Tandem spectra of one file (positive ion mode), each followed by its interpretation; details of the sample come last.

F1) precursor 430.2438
strong (>30%): 216.123 [C10H18NO4+] 159.065 [C7H11O4+]
medium (5-30%): 430.242 [C21H36NO8+ (precursor)] 249.075 242.138 [C12H20NO4+] 217.129 159.086 124.122 115.040 102.092
weak (<5%): 388.161 170.060 [C11H8NO+] 136.086 123.115 110.075
Annotation: Best ion formula, uncertain: C21H36NO8+. This scan alone may not settle the call. Retention 3.4 min.

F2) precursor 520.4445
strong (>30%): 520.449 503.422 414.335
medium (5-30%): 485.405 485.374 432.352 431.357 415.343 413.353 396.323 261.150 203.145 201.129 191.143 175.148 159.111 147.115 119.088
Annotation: Best ion formula, uncertain: C31H58N3O3+. This scan alone may not settle the call. Retention 4.4 min.

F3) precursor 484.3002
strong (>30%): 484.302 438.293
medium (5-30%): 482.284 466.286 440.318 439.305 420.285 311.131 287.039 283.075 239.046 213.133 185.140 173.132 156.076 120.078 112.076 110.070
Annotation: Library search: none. No formula scored well. Losses from the precursor: CH2O2 + H2O to 420.285. Low-mass fragments fit 173.132 C13H17+, 112.076 C6H10NO+. Retention 3.8 min.

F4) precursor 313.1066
strong (>30%): 277.087 267.101 [C17H15O3+ loss of CH2O2] 249.090 [C17H13O2+ loss of CH2O2 + H2O] 225.091 [C15H13O2+ loss of C3H4O3] 221.096 [C16H13O+ loss of C2H4O4] 173.059 [C11H9O2+]
medium (5-30%): 295.097 [C18H15O4+ loss of H2O] 278.090 268.102 250.094 239.107 231.079 [C17H11O+ loss of CH6O4] 222.099 210.066 207.082 197.100 179.082 107.049 [C7H7O+]
Annotation: Ion C18H17O5+, likely [M+H]+ of C18H16O5; structure open. Retention 3.7 min.

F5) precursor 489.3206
strong (>30%): 372.260 371.257 [C24H35O3+] 353.248 [C24H33O2+] 198.121 197.118 161.133 [C12H17+] 159.118 [C12H15+]
medium (5-30%): 354.247 335.237 259.168 [C17H23O2+] 227.144 [C16H19O+] 205.123 [C13H17O2+] 189.124 187.149 147.119 145.102 [C11H13+] 107.085 [C8H11+] 105.070 [C8H9+]
Annotation: Composition C29H45O6+; not identified further. This scan alone may not settle the call. Retention 4.5 min.
Possible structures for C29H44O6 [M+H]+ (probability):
CC1(C)CCC2(C(=O)O)CCC3=C(CCC4C3(C)CCC3C4(C)CC(O)C(O)C3(C)C(=O)O)C2C1 0.14
other 0.86

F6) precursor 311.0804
strong (>30%): 156.076 [C6H10N3O2+ from *Nc1cc(OC)nc(OC)n1] 108.045 [C6H6NO+]
medium (5-30%): 311.080 [C12H15N4O4S+ (precursor)] 245.102 [C12H13N4O2+ loss of H2O2S] 230.079 218.023 [C6H8N3O4S+ from *S(=O)(=O)Nc1cc(OC)nc(OC)n1] 173.058 [C9H7N3O+•] 157.080 156.011 [C6H6NO2S+ from *S(=O)(=O)c1ccc(N)cc1] 155.068 154.061 [C6H8N3O2+ from *Nc1cc(OC)nc(OC)n1] 141.054 [C7H9O3+] 127.049 [C5H7N2O2+] 92.050 [C6H6N+ from *c1ccc(N)cc1]
Annotation: Likely Sulfadimethoxine, COc1cc(NS(=O)(=O)c2ccc(N)cc2)nc(OC)n1 (C12H14N4O4S, [M+H]+). Class: Benzene and substituted derivatives. Retention 3.8 min.
Possible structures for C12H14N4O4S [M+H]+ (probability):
Sulfadimethoxine, COc1cc(NS(=O)(=O)c2ccc(N)cc2)nc(OC)n1 0.78
sulphamoprine, COc1cc(OC)nc(NS(=O)(=O)c2ccc(N)cc2)n1 0.09
Sulfadoxine, COc1ncnc(NS(=O)(=O)c2ccc(N)cc2)c1OC 0.05
other 0.08

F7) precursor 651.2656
strong (>30%): 321.145 [C16H21N2O5+] 303.134 [C16H19N2O4+]
medium (5-30%): 622.028 322.146 319.127 304.134 261.125 [C17H15N3+•] 245.112 [C10H17N2O5+] 140.074
weak (<5%): 589.268 302.120
Annotation: Best ion formula, uncertain: C33H39N4O10+. Retention 3.4 min.

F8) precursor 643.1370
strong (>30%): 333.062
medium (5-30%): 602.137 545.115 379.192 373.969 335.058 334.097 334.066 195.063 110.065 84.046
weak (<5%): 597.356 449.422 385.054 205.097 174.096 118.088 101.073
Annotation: Best ion formula, uncertain: C24H28N8NaO8S2+. This scan alone may not settle the call. Retention 3.9 min.

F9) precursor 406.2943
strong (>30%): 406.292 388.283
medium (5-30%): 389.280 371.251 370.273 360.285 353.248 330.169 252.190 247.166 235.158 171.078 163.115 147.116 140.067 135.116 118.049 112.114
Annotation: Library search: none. Ranked ion formulas (unconfirmed): C24H40NO4+, score 0.92. The first would be C24H39NO4 as [M+H]+. If C24H40NO4+: fragments: 388.283 C24H38NO3+, 370.273 C24H36NO2+, 353.248 C24H33O2+, 147.116 C11H15+, 135.116 C10H15+. Losses from the precursor: H2O to 388.283, 2 H2O to 370.273. Retention 4.2 min.

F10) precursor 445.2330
strong (>30%): 267.169 250.143 [C14H20NO3+] 137.060 [C8H9O2+]
medium (5-30%): 445.228 [C24H33N2O6+ (precursor)] 322.125 311.990 310.162 268.185 252.144 251.150 [C11H23O6+] 190.059 179.070 [C10H11O3+] 138.059 134.067 125.103 123.127 117.074 112.088
Annotation: Ion C24H33N2O6+, likely [M+H]+ of C24H32N2O6; structure open. Retention 3.7 min.
Possible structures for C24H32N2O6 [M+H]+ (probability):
JBIR-94, COc1cc(CCC(=O)NCCCCNC(=O)CCc2ccc(O)c(OC)c2)ccc1O 0.40
other 0.60

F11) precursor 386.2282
strong (>30%): 225.197 [C13H25N2O+] 112.112 [C7H14N+]
medium (5-30%): 379.090 368.200 335.119 273.145 264.111 241.122 [C16H17O2+] 240.080 226.201 217.082 [C8H13N2O5+] 209.064 160.054 155.116 155.064 150.126 148.074 113.117
Annotation: Best ion formula, uncertain: C18H32N3O6+. This scan alone may not settle the call. Retention 3.2 min.

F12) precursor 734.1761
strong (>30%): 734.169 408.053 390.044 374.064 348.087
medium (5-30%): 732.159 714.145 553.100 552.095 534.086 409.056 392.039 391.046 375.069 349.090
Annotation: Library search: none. No formula scored well. Retention 3.6 min.

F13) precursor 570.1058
strong (>30%): 390.041 [C21H12NO5S+]
medium (5-30%): 570.105 [C27H24NO11S+ (precursor)] 493.585 493.466 457.164 392.041 [C17H14NO8S+] 391.051 [C21H13NO5S+•] 390.102 374.062 349.090 [C21H17O3S+] 348.094 339.065 316.101 302.133 197.114 193.084 192.103 162.059 [C6H12NO2S+]
Annotation: Best ion formula, uncertain: C27H24NO11S+. This scan alone may not settle the call. Retention 3.9 min.

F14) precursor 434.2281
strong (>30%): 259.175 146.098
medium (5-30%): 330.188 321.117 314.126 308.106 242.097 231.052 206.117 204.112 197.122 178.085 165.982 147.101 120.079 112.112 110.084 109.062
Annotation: Best ion formula, uncertain: C22H32N3O6+. Retention 3.5 min.

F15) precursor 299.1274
strong (>30%): 145.067 133.065 [C9H9O+] 107.051
medium (5-30%): 297.140 248.082 [C17H12O2+•] 245.095 [C18H13O+ loss of 3 H2O] 235.111 [C17H15O+ loss of CH2O2 + H2O] 231.089 226.075 218.871 217.104 169.065 [C12H9O+] 162.066 131.082 121.064 [C8H9O+] 115.050 105.069 [C8H9+] 91.054 [C7H7+]
Annotation: Composition C18H19O4+; not identified further. Retention 4.4 min.
Possible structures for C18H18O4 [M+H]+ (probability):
Enterolactone, O=C1OCC(Cc2cccc(O)c2)C1Cc1cccc(O)c1 0.28
3,4-bis[(4-hydroxyphenyl)methyl]oxolan-2-one, O=C1OCC(Cc2ccc(O)cc2)C1Cc1ccc(O)cc1 0.07
other 0.65

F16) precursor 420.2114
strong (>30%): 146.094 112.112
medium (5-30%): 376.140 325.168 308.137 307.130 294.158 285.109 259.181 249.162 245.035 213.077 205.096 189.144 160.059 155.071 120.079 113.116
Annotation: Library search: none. No formula scored well. Low-mass fragments fit 112.112 C7H14N+. Retention 3.5 min.

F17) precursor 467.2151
strong (>30%): 467.215 [C24H32N2NaO6+ (precursor)]
medium (5-30%): 286.145 186.108 156.075 110.072
weak (<5%): 433.281 373.060 336.168 311.118 [C21H15N2O+] 289.148 256.070 [C13H13NaO4+•] 233.133 [C18H17+] 229.037 207.158 [C10H23O4+] 206.038 193.034 [C7H8NNaO4+•] 139.051 136.074
Annotation: Tentatively JBIR-94, COc1cc(CCC(=O)NCCCCNC(=O)CCc2ccc(O)c(OC)c2)ccc1O (C24H32N2O6, [M+Na]+). Class: Phenols. This ion alone may not settle the call. Retention 3.7 min.

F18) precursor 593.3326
strong (>30%): 344.172 [C19H24N2O4+•] 343.165 [C19H23N2O4+]
medium (5-30%): 593.333 [C33H45N4O6+ (precursor)] 591.314 470.266 469.255 468.248 [C26H34N3O5+] 345.180 [C19H25N2O4+]
weak (<5%): 467.242 [C28H35O6+] 466.234 [C26H32N3O5+]
Annotation: Ion C33H45N4O6+, likely [M+H]+ of C33H44N4O6; structure open. Class: Tetrapyrroles and derivatives. Retention 4.2 min.
Possible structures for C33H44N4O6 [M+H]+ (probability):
CCC1=C(C)C(=O)NC1CC1=NC(=Cc2[nH]c(CC3NC(=O)C(CC)C3C)c(C)c2CCC(=O)O)C(CCC(=O)O)=C1C (in silico) 0.12
CCC=C(C)C(Cc1[nH]c(C=C2N=C(CC3NC(=O)C(C)=C3CC)C(C)=C2CCC(=O)O)c(CCC(=O)O)c1C)NC=O 0.04
other 0.84

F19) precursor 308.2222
strong (>30%): 308.220 [C18H30NO3+ (precursor)] 291.213 290.210 [C18H28NO2+ loss of H2O]
medium (5-30%): 263.229 262.223 236.881 206.156 192.136 179.130 [C11H17NO+•] 150.091 [C9H12NO+] 138.085 136.075 [C8H10NO+] 122.057 109.104 106.046
weak (<5%): 180.133 178.127 155.025
Annotation: Ion C18H30NO3+, likely [M+H]+ of C18H29NO3; structure open. This scan alone may not settle the call. Retention 4.2 min.
Possible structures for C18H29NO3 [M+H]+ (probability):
O=C(O)CC1(CN2CC3(CCCCC3)CC2=O)CCCCC1 0.17
CC(=O)CCCCCCCCCCc1c(O)ccc(C)[n+]1[O-] 0.06
other 0.77

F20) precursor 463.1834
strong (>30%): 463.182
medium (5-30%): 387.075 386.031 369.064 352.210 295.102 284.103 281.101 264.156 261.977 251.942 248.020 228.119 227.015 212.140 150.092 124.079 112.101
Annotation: Composition C24H28N2NaO6+; not identified further. This ion alone may not settle the call. Retention 4.1 min.

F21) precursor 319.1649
strong (>30%): 194.083 166.084 148.076 [C9H10NO+]
medium (5-30%): 284.143 226.058 217.128 195.086 176.071 [C10H10NO2+] 167.021 149.080 135.069 134.061 133.047 131.071 107.049 [C7H7O+] 106.059 95.080
weak (<5%): 288.147
Annotation: Ion C17H23N2O4+, likely [M+H]+ of C17H22N2O4; structure open. This scan alone may not settle the call. Retention 3.8 min.

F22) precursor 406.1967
strong (>30%): 146.096 [C10H12N+]
medium (5-30%): 390.197 307.127 298.111 272.093 261.122 245.165 [C15H21N2O+] 210.077 [C10H12NO4+] 193.098 174.126 147.097 129.072 120.082 98.096 [C6H12N+]
weak (<5%): 385.666 342.137 148.095 121.040 [C6H5N2O+]
Annotation: Ion C20H28N3O6+, likely [M+H]+ of C20H27N3O6; structure open. Class: Carboxylic acids and derivatives. Retention 3.1 min.
Possible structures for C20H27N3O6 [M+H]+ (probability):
Febarbamate, CCCCOCC(CN1C(=O)NC(=O)C(CC)(c2ccccc2)C1=O)OC(N)=O 0.47
CC(C)(C)OC(=O)N1CC(c2ccccc2)CC1C(=O)NC(CC(N)=O)C(=O)O (in silico) 0.05
other 0.48

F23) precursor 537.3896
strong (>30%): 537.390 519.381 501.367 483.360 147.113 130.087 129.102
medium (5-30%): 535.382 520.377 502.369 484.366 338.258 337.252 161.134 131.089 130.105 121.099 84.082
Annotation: Ion C30H53N2O6+, likely [M+H]+ of C30H52N2O6; structure open. Retention 3.9 min.

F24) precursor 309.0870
strong (>30%): 263.081 [C16H11N2O2+ loss of CH2O2] 206.083 [C14H10N2+•]
medium (5-30%): 281.090 264.084 236.084 235.084 234.080 217.076 [C15H9N2+ loss of C2H4O4] 207.091 [C14H11N2+] 205.075 [C14H9N2+] 180.082
weak (<5%): 232.063 221.070 [C14H9N2O+ loss of C3H4O3]
Annotation: Likely Flazin, O=C(O)c1cc2c([nH]c3ccccc32)c(-c2ccc(CO)o2)n1 (C17H12N2O4, [M+H]+). Class: Harmala alkaloids. Retention 4.1 min.
Possible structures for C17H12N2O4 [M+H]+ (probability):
Flazin, O=C(O)c1cc2c([nH]c3ccccc32)c(-c2ccc(CO)o2)n1 0.80
other 0.20

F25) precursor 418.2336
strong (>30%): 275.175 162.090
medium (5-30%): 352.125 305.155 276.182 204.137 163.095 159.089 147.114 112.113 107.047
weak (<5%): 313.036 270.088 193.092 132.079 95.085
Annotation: Ion C22H32N3O5+, likely [M+H]+ of C22H31N3O5; structure open. Retention 3.1 min.

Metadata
Source: Mus musculus
Instrument: impact
Material: caecum tissue
Health: healthy
Extract: methanol-water (1:1)
Method: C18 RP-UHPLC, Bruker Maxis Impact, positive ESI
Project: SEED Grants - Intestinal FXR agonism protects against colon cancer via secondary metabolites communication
Keywords: SEED Grants, Mouse, GNPS, Metabolomics
